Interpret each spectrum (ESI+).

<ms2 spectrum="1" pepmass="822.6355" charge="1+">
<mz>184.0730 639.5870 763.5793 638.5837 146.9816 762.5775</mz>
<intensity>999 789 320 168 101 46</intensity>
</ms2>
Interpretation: A weak lead: PC O-40:5, C48H88NO7P, [M+H]+. RT 22.8 min.
Fragment ions: 184.0730 C5H15NO4P+ | 639.5870 C47H75+ | 762.5775 C45H81NO6P+ loss of C3H8O

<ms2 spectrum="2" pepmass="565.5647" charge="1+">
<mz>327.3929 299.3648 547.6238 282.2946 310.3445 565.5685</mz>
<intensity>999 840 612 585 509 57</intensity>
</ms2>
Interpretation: Tentative composition C36H73N2O2+. This scan alone may not settle the call. Much of the strong signal is not assigned to this ion. RT 22.9 min.

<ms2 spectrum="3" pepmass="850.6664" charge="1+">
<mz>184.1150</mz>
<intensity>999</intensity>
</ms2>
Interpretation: Composition C50H93NO7P+; not identified further. This scan alone may not settle the call. Much of the strong signal is not assigned to this ion. RT 22.9 min.

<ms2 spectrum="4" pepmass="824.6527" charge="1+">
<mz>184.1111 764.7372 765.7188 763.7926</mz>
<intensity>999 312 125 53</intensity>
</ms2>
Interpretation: Likely the lipid PC O-40:4 (C48H90NO7P, [M+H]+). This scan alone may not settle the call. RT 23.0 min.
Fragment ions: 184.1111 C13H14N+

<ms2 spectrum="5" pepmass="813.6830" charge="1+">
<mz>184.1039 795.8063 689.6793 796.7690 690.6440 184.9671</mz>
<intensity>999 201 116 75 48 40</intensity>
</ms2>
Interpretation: Tentative composition C47H94N2O6P+. This scan alone may not settle the call. Much of the strong signal is not assigned to this ion. RT 23.0 min.

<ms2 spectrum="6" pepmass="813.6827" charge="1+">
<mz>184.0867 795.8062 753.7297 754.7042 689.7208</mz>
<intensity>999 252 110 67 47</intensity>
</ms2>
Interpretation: Tentative composition C47H94N2O6P+. This scan alone may not settle the call. RT 23.1 min.

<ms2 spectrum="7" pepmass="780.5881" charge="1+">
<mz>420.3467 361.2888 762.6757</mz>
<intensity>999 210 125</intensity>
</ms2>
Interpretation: Likely the lipid PE 40:3 (C45H84NO8P, [M+H-H2O]+). This scan alone may not settle the call. RT 23.1 min.
Fragment ions: 361.2888 C27H37+ | 420.3467 C26H46NO3+

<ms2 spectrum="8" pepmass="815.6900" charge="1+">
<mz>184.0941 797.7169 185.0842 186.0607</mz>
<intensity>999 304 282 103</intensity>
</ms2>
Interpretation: Tentative composition C47H94N2O6P+. The selected precursor is its M+2 isotope peak. RT 23.2 min.

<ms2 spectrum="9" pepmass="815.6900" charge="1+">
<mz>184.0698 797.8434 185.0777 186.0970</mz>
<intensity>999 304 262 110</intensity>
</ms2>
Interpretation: Tentative composition C47H94N2O6P+. The selected precursor is its M+2 isotope peak. RT 23.5 min.

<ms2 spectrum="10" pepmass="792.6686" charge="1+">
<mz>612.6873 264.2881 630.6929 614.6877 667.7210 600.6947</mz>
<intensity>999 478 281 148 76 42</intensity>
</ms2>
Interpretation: Tentative composition C48H90NO7+. This scan alone may not settle the call. Much of the strong signal is not assigned to this ion. RT 23.5 min.

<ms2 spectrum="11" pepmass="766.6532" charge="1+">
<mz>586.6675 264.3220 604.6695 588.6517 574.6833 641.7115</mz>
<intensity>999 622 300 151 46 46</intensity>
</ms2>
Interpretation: Composition C46H88NO7+; not identified further. This scan alone may not settle the call. RT 23.6 min.

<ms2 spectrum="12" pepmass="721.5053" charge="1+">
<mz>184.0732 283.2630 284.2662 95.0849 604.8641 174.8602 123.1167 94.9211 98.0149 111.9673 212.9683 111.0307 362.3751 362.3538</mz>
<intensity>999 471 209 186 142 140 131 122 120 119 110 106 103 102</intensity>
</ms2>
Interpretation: Fragments with one fitting formula: 123.1167 C9H15+, 95.0849 C7H11+. RT 23.9 min.

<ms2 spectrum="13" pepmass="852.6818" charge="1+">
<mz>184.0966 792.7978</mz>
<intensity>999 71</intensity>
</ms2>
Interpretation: Likely the lipid PC O-42:4 (C50H94NO7P, [M+H]+). This scan alone may not settle the call. RT 24.0 min.
Fragment ions: 184.0966 C9H14NO3+

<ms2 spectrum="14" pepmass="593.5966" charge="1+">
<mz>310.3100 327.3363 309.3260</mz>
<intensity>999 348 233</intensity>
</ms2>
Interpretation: Likely CCCCCCCCCCCCCCCCCC(=O)NCCNC(=O)CCCCCCCCCCCCCCCCC or a close isomer (C38H76N2O2, [M+H]+). Likely class: Fatty Acyls. RT 24.0 min.
Candidates for C38H76N2O2 [M+H]+, with the chance of each: CCCCCCCCCCCCCCCCCC(=O)NCCNC(=O)CCCCCCCCCCCCCCCCC (0.75) | none of these (0.25)
Fragment ions: 309.3260 C20H41N2+ | 310.3100 C20H40NO+ | 327.3363 C20H43N2O+

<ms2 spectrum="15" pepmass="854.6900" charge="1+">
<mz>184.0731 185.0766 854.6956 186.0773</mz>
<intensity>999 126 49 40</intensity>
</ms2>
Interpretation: Likely the lipid PC O-42:4 (C50H94NO7P, [M+H]+). The selected precursor is its M+2 isotope peak. RT 24.0 min.

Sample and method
Species: Homo sapiens
Acquired on: LTQ Velos ETD
Material: blood plasma
Clinical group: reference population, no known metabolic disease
Method: LC-MS/MS lipidomics positive mode
Dataset: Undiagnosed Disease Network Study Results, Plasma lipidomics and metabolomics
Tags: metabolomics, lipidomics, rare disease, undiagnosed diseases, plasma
